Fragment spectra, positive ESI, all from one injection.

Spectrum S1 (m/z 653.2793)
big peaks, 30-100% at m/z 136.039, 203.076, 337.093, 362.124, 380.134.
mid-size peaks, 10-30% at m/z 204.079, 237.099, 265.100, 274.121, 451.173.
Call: Formula candidates: C40H37N4O5+ (score 0.12, explains 100%). Retention time: 1.0 min.

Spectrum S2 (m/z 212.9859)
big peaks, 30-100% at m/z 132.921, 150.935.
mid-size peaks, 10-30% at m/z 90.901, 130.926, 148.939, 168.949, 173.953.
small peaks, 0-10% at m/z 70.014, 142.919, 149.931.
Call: Likely inorganic or metal-containing ion. Retention time: 1.9 min.

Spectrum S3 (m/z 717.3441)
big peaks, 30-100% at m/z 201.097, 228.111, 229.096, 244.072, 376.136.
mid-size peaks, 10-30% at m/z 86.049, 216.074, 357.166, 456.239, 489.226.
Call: No confident match or formula. Retention time: 2.2 min.

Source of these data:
Sample origin: Paenibacillus peoriae
Mass spectrometer: impact HD
Preparation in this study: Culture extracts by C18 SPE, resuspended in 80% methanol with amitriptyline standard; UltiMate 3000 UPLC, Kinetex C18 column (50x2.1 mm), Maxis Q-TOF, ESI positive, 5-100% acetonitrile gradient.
Setting: growth temperature 28 C
Extract: water
Medium: DSMZ medium 830
Strain: DSM 8320
Data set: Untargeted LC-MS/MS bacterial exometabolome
